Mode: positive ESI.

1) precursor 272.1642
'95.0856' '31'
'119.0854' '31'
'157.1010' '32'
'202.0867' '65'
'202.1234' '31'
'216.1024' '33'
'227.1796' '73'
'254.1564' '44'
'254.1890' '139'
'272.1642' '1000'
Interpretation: Best ion formula, uncertain: C17H22NO2+. Retention time: 3.7 min.
Peaks:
  95.0856: C7H11+ loss of C10H11NO2
  119.0854: C9H11+ loss of C8H11NO2
  157.1010: C12H13+ loss of C5H9NO2
  202.0867: C12H12NO2+ loss of C5H10
  202.1234: C13H16NO+ loss of C4H6O
  216.1024: C13H14NO2+ loss of C4H8
  272.1642: precursor

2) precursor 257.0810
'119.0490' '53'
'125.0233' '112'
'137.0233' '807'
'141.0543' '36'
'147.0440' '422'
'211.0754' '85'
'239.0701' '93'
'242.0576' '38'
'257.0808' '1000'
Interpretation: Likely isoliquiritigenin, O=C(C=Cc1ccc(O)cc1)c1ccc(O)cc1O or a close isomer (C15H12O4, [M+H]+). Class: Linear 1,3-diarylpropanoids. Retention time: 3.7 min.
Peaks:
  119.0490: C8H7O+ loss of C7H6O3
  125.0233: C6H5O3+ loss of C9H8O
  137.0233: C7H5O3+ loss of C8H8O
  141.0543: C7H9O3+ loss of C8H4O
  147.0440: C9H7O2+ loss of C6H6O2
  211.0754: C14H11O2+ loss of CH2O2
  239.0701: C15H11O3+ loss of H2O
  257.0808: precursor
Candidates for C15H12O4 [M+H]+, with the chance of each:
  isoliquiritigenin, O=C(C=Cc1ccc(O)cc1)c1ccc(O)cc1O 0.41
  Liquiritigenin, O=C1CC(c2ccc(O)cc2)Oc2cc(O)ccc21 0.12
  not listed 0.47

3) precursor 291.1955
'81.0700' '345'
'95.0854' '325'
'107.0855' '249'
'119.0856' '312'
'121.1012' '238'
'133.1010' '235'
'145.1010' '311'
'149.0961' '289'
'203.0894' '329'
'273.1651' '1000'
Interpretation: The ion is C18H27O3+. Retention time: 3.8 min.
Peaks:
  81.0700: C6H9+
  95.0854: C7H11+ loss of C11H16O3
  107.0855: C8H11+ loss of C10H16O3
  119.0856: C9H11+ loss of C9H16O3
  149.0961: C10H13O+ loss of C8H14O2

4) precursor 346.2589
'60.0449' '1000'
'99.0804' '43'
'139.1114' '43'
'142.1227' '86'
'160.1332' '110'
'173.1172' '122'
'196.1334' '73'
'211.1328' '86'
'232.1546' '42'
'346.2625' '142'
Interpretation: Best ion formula, uncertain: C18H36NO5+. This scan alone may not settle the call. Retention time: 3.8 min.
Peaks:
  60.0449: C2H6NO+
  99.0804: C6H11O+
  139.1114: C9H15O+
  142.1227: C8H16NO+
  160.1332: C8H18NO2+ loss of C10H18O3
  173.1172: C9H17O3+ loss of C9H19NO2
  232.1546: C11H22NO4+ loss of C7H14O
  346.2625: precursor

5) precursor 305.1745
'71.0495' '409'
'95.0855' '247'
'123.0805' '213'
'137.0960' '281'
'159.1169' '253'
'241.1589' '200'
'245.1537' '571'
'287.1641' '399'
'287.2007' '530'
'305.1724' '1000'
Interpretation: Losses from the precursor: H2O to 287.1641, C2H4O2 to 245.1537, CH2O2 + H2O to 241.1589. Low-mass fragments fit 137.0960 C9H13O+, 123.0805 C8H11O+, 95.0855 C7H11+, 71.0495 C4H7O+. Retention time: 3.8 min.

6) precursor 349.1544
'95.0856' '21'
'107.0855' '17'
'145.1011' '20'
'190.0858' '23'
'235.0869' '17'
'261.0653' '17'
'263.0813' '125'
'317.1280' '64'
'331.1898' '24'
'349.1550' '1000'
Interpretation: The ion is C21H21N2O3+. This scan alone may not settle the call. Retention time: 3.8 min.
Peaks:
  95.0856: C7H11+
  107.0855: C8H11+
  190.0858: C11H12NO2+ loss of C10H9NO
  235.0869: C15H11N2O+ loss of C6H10O2
  261.0653: C16H9N2O2+ loss of C5H12O
  263.0813: C16H11N2O2+ loss of C5H10O
  317.1280: C20H17N2O2+ loss of CH4O
  349.1550: precursor

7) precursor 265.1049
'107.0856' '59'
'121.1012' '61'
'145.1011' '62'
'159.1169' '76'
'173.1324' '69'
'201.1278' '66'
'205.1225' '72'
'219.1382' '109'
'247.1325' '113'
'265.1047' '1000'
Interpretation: Ion C12H18NaO5+, likely [M+Na]+ of C12H18O5; structure open. Retention time: 3.8 min.
Peaks:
  107.0856: C8H11+ loss of C4H7NaO5
  265.1047: precursor

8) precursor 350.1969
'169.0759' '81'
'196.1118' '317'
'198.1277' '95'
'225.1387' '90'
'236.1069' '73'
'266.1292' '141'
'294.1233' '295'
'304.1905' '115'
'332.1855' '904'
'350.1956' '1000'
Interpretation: Losses from the precursor: H2O to 332.1855, CH2O2 to 304.1905. Retention time: 3.9 min.

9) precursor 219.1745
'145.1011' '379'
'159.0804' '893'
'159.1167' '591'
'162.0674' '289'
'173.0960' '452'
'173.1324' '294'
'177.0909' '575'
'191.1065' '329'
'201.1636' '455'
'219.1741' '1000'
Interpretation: The ion is C15H23O+. Retention time: 3.9 min.
Peaks:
  173.1324: C13H17+ loss of C2H6O
  201.1636: C15H21+ loss of H2O
  219.1741: precursor

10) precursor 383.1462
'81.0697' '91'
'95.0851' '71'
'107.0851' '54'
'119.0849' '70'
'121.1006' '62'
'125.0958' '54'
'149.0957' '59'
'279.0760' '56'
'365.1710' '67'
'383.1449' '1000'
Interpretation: Likely Triptolide, CC(C)C12OC1C1OC13C1(C)CCC4=C(COC4=O)C1CC1OC13C2O (C20H24O6, [M+Na]+). Retention time: 3.9 min.
Peaks:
  81.0697: C6H9+
  95.0851: C7H11+
  107.0851: C8H11+
  119.0849: C9H11+
  125.0958: C8H13O+
  149.0957: C10H13O+
  383.1449: precursor
Candidates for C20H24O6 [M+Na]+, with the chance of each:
  Triptolide, CC(C)C12OC1C1OC13C1(C)CCC4=C(COC4=O)C1CC1OC13C2O 0.80
  CC(C)C12CC3(O1)OC31C3(C)CCC4=C(COC4=O)C3CC3OC31C2O 0.04
  not listed 0.16

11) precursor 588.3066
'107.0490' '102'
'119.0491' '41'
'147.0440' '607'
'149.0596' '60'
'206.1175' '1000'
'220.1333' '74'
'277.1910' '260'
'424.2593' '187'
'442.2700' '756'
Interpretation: Candidate ion formulas, none certain: C34H42N3O6+ (score 0.47, explains 100%). Low-mass fragments fit 107.0490 C7H7O+. Retention time: 4.0 min.

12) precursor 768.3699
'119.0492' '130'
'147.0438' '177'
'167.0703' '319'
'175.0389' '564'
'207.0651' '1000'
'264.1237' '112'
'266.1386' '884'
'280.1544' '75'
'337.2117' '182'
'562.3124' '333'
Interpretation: Low-mass fragments fit 167.0703 C9H11O3+. Retention time: 4.0 min.

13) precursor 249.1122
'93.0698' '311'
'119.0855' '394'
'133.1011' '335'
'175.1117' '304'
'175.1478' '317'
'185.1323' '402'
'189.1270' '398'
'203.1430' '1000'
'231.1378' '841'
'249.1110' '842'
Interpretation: Best ion formula, uncertain: C14H17O4+. Retention time: 4.0 min.
Peaks:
  93.0698: C7H9+ loss of C7H8O4
  119.0855: C9H11+ loss of C5H6O4
  175.1117: C12H15O+ loss of C2H2O3
  249.1110: precursor
Candidates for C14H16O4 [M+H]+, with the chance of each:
  Creolophin D, C=C1C(O)C2OC23CC2C4OC4(C)C(=O)C2C13C 0.22
  CC1=C2CC3C(=O)CC4OC4C3(C)CC2OC1=O 0.07
  CC1=CC2OC3CC4OC(=O)C2(CC1)C4(C)C3=O 0.04
  not listed 0.67

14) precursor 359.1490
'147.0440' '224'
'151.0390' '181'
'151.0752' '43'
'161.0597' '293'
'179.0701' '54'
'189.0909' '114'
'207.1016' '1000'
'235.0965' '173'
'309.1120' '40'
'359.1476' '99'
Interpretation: Tentatively COc1cc(C(=O)C(C)C(C)C(=O)c2ccc(O)c(OC)c2)ccc1O or a related isomer (C20H22O6, [M+H]+). Retention time: 4.0 min.
Peaks:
  147.0440: C9H7O2+
  151.0390: C8H7O3+
  151.0752: C9H11O2+
  161.0597: C10H9O2+ loss of C10H14O4
  179.0701: C10H11O3+ loss of C10H12O3
  189.0909: C12H13O2+ loss of C8H10O4
  207.1016: C12H15O3+ loss of C8H8O3
  235.0965: C13H15O4+ loss of C7H8O2
  309.1120: C19H17O4+ loss of CH6O2
  359.1476: precursor
Candidates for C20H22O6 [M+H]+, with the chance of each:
  COc1cc(C(=O)C(C)C(C)C(=O)c2ccc(O)c(OC)c2)ccc1O 0.31
  COc1cc(C(=O)C2COC(c3ccc(O)c(OC)c3)C2C)ccc1O 0.03
  not listed 0.66

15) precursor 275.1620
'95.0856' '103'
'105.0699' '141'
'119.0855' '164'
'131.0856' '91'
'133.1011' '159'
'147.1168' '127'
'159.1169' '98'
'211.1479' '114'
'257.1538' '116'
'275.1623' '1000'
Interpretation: Best ion formula, uncertain: C15H24NaO3+. This scan alone may not settle the call. Retention time: 4.0 min.
Peaks:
  95.0856: C7H11+ loss of C8H13NaO3
  105.0699: C8H9+ loss of C7H15NaO3
  119.0855: C9H11+ loss of C6H13NaO3
  131.0856: C10H11+ loss of C5H13NaO3
  275.1623: precursor

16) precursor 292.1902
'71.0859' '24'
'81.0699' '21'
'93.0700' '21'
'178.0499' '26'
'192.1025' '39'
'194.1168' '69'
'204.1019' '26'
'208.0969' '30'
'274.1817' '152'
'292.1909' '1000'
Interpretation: Best ion formula, uncertain: C17H26NO3+. Retention time: 4.1 min.
Peaks:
  71.0859: C5H11+
  81.0699: C6H9+
  93.0700: C7H9+ loss of C10H17NO3
  178.0499: C9H8NO3+ loss of C8H18
  192.1025: C11H14NO2+ loss of C6H12O
  194.1168: C11H16NO2+ loss of C6H10O
  204.1019: C12H14NO2+ loss of C5H12O
  208.0969: C11H14NO3+ loss of C6H12
  292.1909: precursor

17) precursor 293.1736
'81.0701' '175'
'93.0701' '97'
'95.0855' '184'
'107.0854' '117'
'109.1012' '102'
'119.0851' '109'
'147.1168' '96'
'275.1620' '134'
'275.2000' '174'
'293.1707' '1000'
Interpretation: Ion C15H26NaO4+, likely [M+Na]+ of C15H26O4; structure open. Retention time: 4.1 min.
Peaks:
  81.0701: C6H9+
  93.0701: C7H9+
  95.0855: C7H11+ loss of C8H15NaO4
  107.0854: C8H11+ loss of C7H15NaO4
  109.1012: C8H13+ loss of C7H13NaO4
  119.0851: C9H11+ loss of C6H15NaO4
  275.1620: C15H24NaO3+ loss of H2O
  293.1707: precursor

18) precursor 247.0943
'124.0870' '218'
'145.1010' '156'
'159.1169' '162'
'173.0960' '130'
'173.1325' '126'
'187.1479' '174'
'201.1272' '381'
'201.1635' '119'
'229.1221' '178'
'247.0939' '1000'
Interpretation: Ion C12H16NaO4+, likely [M+Na]+ of C12H16O4; structure open. Retention time: 4.1 min.
Peaks:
  173.0960: C12H13O+ loss of H3NaO3
  247.0939: precursor

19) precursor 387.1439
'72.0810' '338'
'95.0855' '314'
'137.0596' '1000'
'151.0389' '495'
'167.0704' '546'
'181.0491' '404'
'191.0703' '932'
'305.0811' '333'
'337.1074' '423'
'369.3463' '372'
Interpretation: Ion C21H23O7+, likely [M+H]+ of C21H22O7; structure open. Retention time: 4.1 min.
Peaks:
  95.0855: C7H11+
  137.0596: C8H9O2+
  151.0389: C8H7O3+
  167.0704: C9H11O3+
  181.0491: C9H9O4+
  191.0703: C11H11O3+ loss of C10H12O4
  305.0811: C19H13O4+ loss of C2H10O3
  337.1074: C20H17O5+ loss of CH6O2

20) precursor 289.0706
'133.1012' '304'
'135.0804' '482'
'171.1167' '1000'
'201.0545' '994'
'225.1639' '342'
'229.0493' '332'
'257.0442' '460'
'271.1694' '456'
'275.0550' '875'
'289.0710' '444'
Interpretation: Best ion formula, uncertain: C15H13O6+. Retention time: 4.3 min.

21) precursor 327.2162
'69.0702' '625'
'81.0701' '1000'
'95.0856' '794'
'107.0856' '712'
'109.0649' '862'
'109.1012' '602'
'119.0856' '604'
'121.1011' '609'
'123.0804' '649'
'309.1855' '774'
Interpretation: Best ion formula, uncertain: C18H31O5+. Retention time: 4.4 min.
Peaks:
  69.0702: C5H9+
  81.0701: C6H9+
  95.0856: C7H11+
  107.0856: C8H11+
  109.0649: C7H9O+
  109.1012: C8H13+
  119.0856: C9H11+
  123.0804: C8H11O+

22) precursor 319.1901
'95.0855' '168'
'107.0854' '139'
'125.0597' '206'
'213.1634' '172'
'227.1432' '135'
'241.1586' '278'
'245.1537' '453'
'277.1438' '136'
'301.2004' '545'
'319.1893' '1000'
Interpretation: The ion is C19H27O4+. Retention time: 4.4 min.
Peaks:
  95.0855: C7H11+
  107.0854: C8H11+
  125.0597: C7H9O2+ loss of C12H18O2
  213.1634: C16H21+ loss of C3H6O4
  227.1432: C16H19O+ loss of C3H8O3
  241.1586: C17H21O+ loss of C2H6O3
  245.1537: C16H21O2+ loss of C3H6O2
  277.1438: C16H21O4+ loss of C3H6
  319.1893: precursor

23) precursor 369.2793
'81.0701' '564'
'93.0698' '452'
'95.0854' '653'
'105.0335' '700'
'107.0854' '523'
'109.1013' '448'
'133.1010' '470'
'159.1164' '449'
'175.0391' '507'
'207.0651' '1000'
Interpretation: Low-mass fragments fit 109.1013 C8H13+, 107.0854 C8H11+, 95.0854 C7H11+, 93.0698 C7H9+, 81.0701 C6H9+. Retention time: 4.5 min.

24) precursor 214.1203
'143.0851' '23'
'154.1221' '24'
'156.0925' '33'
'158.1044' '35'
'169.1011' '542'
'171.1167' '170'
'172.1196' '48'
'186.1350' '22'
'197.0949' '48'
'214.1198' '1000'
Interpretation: The ion is C12H17NNaO+. Another ion of the same compound would help confirm this. Retention time: 4.5 min.

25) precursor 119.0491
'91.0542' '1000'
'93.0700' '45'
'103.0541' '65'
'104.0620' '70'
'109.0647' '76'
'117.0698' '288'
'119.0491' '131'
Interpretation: The ion is C8H7O+. Retention time: 4.5 min.
Peaks:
  91.0542: C7H7+ loss of CO
  119.0491: precursor
Candidates, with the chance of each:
  Phenylacetic acid, O=C(O)Cc1ccccc1 as [M+H-H2O]+ 0.30
  4-ethenylidenecyclohexa-2,5-dien-1-one, C=C=C1C=CC(=O)C=C1 as [M+H]+ 0.04
  not listed 0.66

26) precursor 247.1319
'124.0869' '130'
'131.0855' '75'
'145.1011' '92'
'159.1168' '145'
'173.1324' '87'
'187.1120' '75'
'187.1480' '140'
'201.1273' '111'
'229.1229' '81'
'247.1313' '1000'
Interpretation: Best ion formula, uncertain: C15H19O3+. Possibly formed in the source. Retention time: 4.5 min.
Peaks:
  131.0855: C10H11+ loss of C5H8O3
  173.1324: C13H17+ loss of C2H2O3
  187.1120: C13H15O+ loss of C2H4O2
  201.1273: C14H17O+ loss of CH2O2
  229.1229: C15H17O2+ loss of H2O
  247.1313: precursor

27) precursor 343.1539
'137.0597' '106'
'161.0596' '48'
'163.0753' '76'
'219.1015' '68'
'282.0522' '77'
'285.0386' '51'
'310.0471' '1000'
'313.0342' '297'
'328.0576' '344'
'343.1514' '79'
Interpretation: Ion C20H23O5+, likely [M+H]+ of C20H22O5; structure open. Retention time: 4.5 min.

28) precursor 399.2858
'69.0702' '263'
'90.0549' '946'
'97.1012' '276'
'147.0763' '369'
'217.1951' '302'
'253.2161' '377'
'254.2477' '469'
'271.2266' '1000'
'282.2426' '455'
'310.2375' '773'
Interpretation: Candidate ion formulas, none certain: C21H39N2O5+ (score 0.55, explains 100%). If right, neutral C21H38N2O5, [M+H]+. If C21H39N2O5+: fragment formulas: 310.2375 C18H32NO3+, 282.2426 C17H32NO2+, 271.2266 C16H31O3+, 254.2477 C16H32NO+, 253.2161 C16H29O2+, 217.1951 C16H25+, 147.0763 C5H11N2O3+, 97.1012 C7H13+, 90.0549 C3H8NO2+, 69.0702 C5H9+. Retention time: 4.5 min.

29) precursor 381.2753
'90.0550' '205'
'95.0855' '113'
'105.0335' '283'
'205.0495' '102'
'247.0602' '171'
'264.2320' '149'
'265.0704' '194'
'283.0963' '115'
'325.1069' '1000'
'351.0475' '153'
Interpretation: Low-mass fragments fit 95.0855 C7H11+, 90.0550 C3H8NO2+. Retention time: 4.6 min.

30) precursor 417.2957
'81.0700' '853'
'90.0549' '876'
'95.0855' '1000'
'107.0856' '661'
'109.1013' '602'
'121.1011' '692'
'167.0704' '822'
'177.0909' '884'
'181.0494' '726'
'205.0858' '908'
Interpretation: Candidate ion formulas, none certain: C21H41N2O6+ (score 0.68, explains 95%). If right, neutral C21H40N2O6, [M+H]+. If C21H41N2O6+: fragments: 205.0858 C12H13O3+, 181.0494 C9H9O4+, 177.0909 C11H13O2+, 167.0704 C9H11O3+, 109.1013 C8H13+, 107.0856 C8H11+, 95.0855 C7H11+, 90.0549 C3H8NO2+, 81.0700 C6H9+. Retention time: 4.6 min.

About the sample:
Source given for the study: environmental samples
Acquired on: Q Exactive
Run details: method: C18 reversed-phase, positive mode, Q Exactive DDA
Data set: Earth Microbiome Project - EMP500 - Metabolomics v2 - Q-Exactive
